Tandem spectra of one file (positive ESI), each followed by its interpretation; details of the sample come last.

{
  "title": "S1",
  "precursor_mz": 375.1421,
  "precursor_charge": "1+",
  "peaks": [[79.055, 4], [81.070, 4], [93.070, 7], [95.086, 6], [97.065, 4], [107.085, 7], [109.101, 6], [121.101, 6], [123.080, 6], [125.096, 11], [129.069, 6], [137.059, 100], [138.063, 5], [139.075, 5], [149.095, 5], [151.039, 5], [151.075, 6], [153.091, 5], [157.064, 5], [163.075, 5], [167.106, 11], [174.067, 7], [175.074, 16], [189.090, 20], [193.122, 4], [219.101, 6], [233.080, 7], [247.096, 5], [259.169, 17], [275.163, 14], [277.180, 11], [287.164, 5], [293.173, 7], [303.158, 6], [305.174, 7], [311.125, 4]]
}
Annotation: [M+H]+ of C20H22O7; best candidate, uncertain: Nortrachelogenin, COc1cc(CC2COC(=O)C2(O)Cc2ccc(O)c(OC)c2)ccc1O. Confidence 0.63. Elutes at 498 s.
Candidates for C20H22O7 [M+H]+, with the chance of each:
- Nortrachelogenin, COc1cc(CC2COC(=O)C2(O)Cc2ccc(O)c(OC)c2)ccc1O, p=63%
- Hydroxymatairesinol, COc1cc(CC2C(=O)OCC2C(O)c2ccc(O)c(OC)c2)ccc1O, p=7%
- other, p=30%
Peak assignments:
- 303.158 C18H23O4+ loss of C2O3
- 287.164 C18H23O3+ loss of C2O4
- 275.163 C17H23O3+ loss of C3O4
- 259.169 C17H23O2+ loss of C3O5
- 247.096 C14H15O4+ loss of C6H8O3
- 233.080 C13H13O4+ loss of C7H10O3
- 219.101 C13H15O3+ loss of C7H8O4
- 193.122 C12H17O2+ loss of C8H6O5
- 189.090 C12H13O2+ loss of C8H10O5
- 167.106 C10H15O2+
- 163.075 C10H11O2+
- 157.064 C11H9O+
- 153.091 C9H13O2+
- 151.075 C9H11O2+
- 151.039 C8H7O3+
- 149.095 C10H13O+
- 139.075 C8H11O2+
- 137.059 C8H9O2+
- 129.069 C10H9+
- 125.096 C8H13O+
- 123.080 C8H11O+
- 121.101 C9H13+
- 109.101 C8H13+
- 107.085 C8H11+
- 97.065 C6H9O+
- 95.086 C7H11+
- 93.070 C7H9+
- 81.070 C6H9+
- 79.055 C6H7+

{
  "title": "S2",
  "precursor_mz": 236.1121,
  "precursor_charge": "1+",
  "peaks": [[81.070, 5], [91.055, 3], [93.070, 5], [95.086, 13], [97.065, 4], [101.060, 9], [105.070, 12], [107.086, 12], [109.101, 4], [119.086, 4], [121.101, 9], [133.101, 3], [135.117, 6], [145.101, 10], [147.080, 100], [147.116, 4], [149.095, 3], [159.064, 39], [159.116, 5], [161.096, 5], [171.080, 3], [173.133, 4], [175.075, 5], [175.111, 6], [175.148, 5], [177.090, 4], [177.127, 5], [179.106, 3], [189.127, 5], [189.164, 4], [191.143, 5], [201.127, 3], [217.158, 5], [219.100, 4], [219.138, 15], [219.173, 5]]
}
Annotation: Tentative composition C9H18NO6+. A better scan would help confirm this. Much of the strong signal is not assigned to this ion. Elutes at 501 s.

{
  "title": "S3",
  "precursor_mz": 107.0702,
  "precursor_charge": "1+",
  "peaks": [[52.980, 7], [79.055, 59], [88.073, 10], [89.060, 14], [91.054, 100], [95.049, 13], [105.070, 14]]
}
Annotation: Ion formula C4H11O3+; adduct and structure open. Elutes at 501 s.

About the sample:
Listed for the study as a whole: Bacteria, Fungi
Mass spectrometer: Q Exactive Plus
Material: building material coupon swab
Setting: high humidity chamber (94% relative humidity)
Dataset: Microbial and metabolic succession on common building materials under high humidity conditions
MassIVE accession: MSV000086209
